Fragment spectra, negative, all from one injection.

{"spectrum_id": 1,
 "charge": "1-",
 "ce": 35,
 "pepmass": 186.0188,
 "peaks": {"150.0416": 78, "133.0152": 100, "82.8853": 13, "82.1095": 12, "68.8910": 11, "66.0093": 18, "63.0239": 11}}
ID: [M+Cl]- of C5H5N5O, probably guanine, Nc1nc(O)c2[nH]cnc2n1. RT 233 s.
Peak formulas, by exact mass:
  150.0416 C5H4N5O- loss of HCl
Ranked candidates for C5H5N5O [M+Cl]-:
  guanine, Nc1nc(O)c2[nH]cnc2n1: 0.84
  something else: 0.16

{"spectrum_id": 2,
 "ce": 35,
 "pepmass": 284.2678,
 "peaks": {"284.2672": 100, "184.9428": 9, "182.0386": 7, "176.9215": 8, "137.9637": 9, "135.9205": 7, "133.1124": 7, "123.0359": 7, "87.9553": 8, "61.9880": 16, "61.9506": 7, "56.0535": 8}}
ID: Ion formula probably C18H35O2-. The selected precursor is its M+1 isotope peak. RT 208 s.

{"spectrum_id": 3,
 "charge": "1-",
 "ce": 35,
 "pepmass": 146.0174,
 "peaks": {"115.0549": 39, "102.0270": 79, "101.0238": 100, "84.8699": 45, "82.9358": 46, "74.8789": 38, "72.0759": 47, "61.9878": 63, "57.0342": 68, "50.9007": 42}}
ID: Ion formula probably C5H5O5-. The selected precursor is its M+1 isotope peak. RT 283 s.

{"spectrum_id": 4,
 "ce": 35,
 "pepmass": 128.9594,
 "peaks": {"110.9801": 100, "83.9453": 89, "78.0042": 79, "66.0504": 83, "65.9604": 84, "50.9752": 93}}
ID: Likely inorganic or metal-containing ion. The spectrum may be mixed. RT 263 s.

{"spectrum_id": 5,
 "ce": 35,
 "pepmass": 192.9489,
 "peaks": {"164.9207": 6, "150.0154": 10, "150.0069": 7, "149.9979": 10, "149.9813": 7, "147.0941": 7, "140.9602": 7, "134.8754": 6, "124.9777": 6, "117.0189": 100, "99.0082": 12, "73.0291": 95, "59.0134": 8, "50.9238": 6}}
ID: Not annotated. RT 228 s.

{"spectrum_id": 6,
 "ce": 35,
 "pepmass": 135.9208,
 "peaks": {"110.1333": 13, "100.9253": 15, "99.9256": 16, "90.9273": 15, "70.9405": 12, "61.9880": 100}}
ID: Likely inorganic or metal-containing ion. RT 256 s.

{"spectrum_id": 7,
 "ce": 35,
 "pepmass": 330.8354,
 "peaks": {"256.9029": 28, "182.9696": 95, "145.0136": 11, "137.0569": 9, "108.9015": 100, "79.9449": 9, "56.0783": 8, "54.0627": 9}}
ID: Likely inorganic or metal-containing ion. RT 281 s.

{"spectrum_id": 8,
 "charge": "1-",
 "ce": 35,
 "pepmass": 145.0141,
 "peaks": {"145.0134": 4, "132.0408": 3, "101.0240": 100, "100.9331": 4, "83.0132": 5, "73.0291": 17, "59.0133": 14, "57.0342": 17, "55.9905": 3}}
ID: [M-H]- of C5H6O5, probably Alpha-ketoglutaric acid, O=C(O)CCC(=O)C(=O)O. RT 281 s.
Peak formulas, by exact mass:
  145.0134 C5H5O5- (precursor)
  101.0240 C4H5O3- loss of CO2
  83.0132 C4H3O2- loss of CH2O3
  73.0291 C3H5O2- loss of C2O3
  59.0133 C2H3O2- acetate or sugar cross-ring ion
  57.0342 C3H5O- loss of C2O4
Ranked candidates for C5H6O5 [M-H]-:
  Alpha-ketoglutaric acid, O=C(O)CCC(=O)C(=O)O: 0.71
  something else: 0.29

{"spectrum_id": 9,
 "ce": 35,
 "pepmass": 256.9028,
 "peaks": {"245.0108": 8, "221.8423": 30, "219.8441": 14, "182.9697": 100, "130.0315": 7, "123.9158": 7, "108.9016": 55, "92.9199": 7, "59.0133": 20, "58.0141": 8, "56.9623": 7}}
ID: Likely inorganic or metal-containing ion. The spectrum may be mixed. RT 279 s.

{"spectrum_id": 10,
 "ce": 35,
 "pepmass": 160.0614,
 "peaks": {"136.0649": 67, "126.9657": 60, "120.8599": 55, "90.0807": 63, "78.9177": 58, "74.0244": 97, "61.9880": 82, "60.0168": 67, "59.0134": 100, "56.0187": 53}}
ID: Ion formula probably C6H10NO4-. Much of the strong signal is not assigned to this ion. RT 205 s.

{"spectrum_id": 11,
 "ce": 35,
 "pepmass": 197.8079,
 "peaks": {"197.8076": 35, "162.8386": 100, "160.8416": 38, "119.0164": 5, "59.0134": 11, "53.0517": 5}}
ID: Likely inorganic or metal-containing ion. RT 288 s.

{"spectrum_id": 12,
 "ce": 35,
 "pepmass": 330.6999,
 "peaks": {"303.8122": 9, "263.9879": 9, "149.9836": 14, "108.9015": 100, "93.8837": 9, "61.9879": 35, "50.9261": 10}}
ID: Likely inorganic or metal-containing ion. RT 214 s.

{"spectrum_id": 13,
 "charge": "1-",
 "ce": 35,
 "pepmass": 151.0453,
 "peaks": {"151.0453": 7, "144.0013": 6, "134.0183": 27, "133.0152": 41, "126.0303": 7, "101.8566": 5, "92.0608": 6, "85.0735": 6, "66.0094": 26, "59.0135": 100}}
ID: Ion formula probably C5H4N5O-. The selected precursor is its M+1 isotope peak. RT 226 s.

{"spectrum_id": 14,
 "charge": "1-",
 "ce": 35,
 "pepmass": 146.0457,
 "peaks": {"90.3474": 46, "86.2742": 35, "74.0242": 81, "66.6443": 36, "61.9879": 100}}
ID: The ion is C5H8NO4-. A better scan would help confirm this. RT 258 s.
Peak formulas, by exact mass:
  74.0242 C2H4NO2- loss of C3H4O2

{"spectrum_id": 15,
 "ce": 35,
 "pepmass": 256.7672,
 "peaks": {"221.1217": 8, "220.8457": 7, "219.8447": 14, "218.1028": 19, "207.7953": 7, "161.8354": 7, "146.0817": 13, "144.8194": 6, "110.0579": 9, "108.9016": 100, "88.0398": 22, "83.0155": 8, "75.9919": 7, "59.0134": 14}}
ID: Likely inorganic or metal-containing ion. A better scan would help confirm this. The spectrum may be mixed. RT 201 s.

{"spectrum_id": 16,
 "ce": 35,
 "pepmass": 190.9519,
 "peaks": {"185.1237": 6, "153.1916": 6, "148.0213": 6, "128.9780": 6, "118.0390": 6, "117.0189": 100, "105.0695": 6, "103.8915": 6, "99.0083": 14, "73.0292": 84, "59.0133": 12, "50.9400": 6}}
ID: Unassigned. RT 290 s.

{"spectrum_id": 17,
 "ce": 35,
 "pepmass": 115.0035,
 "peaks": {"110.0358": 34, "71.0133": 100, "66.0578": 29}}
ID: Ion formula probably C4H3O4-. The spectrum may be mixed. RT 196 s.
Peak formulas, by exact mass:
  71.0133 C3H3O2- loss of CO2
Ranked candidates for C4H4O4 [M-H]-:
  Fumaric acid, O=C(O)C=CC(=O)O: 0.26
  something else: 0.74

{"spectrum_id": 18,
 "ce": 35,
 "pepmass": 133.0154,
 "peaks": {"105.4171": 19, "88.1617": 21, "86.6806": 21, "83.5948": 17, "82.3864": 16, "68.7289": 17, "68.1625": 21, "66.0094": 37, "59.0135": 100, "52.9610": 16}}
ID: The ion is C5HN4O-. A better scan would help confirm this. Much of the strong signal is not assigned to this ion. The spectrum may be mixed. RT 219 s.

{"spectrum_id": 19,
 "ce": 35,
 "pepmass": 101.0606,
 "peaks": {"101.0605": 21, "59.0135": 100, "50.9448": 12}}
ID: Ion formula probably C5H9O2-. The spectrum may be mixed. RT 276 s.
Peak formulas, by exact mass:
  101.0605 C5H9O2- (precursor)
  59.0135 C2H3O2- loss of C3H6

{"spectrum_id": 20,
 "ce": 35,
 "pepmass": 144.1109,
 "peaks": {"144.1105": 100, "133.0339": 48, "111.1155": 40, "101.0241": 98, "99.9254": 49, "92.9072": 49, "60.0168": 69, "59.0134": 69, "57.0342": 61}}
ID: Ion formula probably C8H15O2-. The selected precursor is its M+1 isotope peak. RT 283 s.

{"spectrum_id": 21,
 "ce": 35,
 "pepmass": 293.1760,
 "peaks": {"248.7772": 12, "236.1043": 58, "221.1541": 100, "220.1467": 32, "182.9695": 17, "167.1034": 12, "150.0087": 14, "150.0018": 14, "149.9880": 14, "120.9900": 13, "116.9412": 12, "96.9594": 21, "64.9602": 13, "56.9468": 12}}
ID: The ion is C17H25O4-. A better scan would help confirm this. Much of the strong signal is not assigned to this ion. RT 276 s.

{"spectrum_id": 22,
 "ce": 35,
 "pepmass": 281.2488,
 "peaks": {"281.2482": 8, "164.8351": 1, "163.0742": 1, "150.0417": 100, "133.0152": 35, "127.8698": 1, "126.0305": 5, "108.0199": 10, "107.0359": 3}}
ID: Ion formula probably C18H33O2-. Much of the strong signal is not assigned to this ion. RT 290 s.

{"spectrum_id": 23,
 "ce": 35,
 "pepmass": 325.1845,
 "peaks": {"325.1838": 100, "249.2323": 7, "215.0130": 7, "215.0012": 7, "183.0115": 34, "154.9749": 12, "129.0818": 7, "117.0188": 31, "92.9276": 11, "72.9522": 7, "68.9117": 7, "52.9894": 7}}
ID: Ion formula probably C18H29O3S-. RT 229 s.

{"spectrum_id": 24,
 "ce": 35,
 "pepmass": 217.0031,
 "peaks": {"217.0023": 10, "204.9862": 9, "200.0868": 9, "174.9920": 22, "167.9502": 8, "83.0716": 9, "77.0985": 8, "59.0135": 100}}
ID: Losses from the precursor: C2H2O to 174.9920. Tentative formulas, best first: C4H11O6P2- 0.12. RT 269 s.

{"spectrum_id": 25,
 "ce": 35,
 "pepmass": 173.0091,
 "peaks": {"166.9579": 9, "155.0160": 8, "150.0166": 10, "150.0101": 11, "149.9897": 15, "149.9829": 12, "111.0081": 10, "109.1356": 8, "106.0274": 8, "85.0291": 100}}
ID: The ion is C6H5O6-. A better scan would help confirm this. RT 295 s.
Peak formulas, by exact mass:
  111.0081 C5H3O3- loss of CH2O3
  85.0291 C4H5O2- loss of C2O4

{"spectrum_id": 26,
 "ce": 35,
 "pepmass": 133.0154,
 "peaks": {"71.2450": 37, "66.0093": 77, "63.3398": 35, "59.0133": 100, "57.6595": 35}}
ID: The ion is C5HN4O-. A better scan would help confirm this. RT 230 s.

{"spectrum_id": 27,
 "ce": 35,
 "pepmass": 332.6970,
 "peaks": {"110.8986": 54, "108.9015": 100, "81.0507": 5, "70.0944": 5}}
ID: Likely inorganic or metal-containing ion. A better scan would help confirm this. RT 195 s.

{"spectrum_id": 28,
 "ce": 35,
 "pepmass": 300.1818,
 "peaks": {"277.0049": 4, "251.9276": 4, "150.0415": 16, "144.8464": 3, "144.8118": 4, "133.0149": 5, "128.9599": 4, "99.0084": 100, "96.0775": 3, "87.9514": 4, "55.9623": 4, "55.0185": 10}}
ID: Ion formula probably C15H26NO5-. A better scan would help confirm this. RT 234 s.
Peak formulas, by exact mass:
  133.0149 C4H5O5-
  99.0084 C4H3O3-
  55.0185 C3H3O-

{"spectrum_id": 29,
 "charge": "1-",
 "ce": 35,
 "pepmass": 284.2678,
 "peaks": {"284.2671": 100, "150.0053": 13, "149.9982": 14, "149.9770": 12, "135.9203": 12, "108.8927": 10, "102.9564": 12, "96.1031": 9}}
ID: Ion formula probably C18H35O2-. The selected precursor is its M+1 isotope peak. RT 237 s.

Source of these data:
Organism or sample type: Vibrio cholerae
Acquired on: Thermo Fusion Orbitrap
This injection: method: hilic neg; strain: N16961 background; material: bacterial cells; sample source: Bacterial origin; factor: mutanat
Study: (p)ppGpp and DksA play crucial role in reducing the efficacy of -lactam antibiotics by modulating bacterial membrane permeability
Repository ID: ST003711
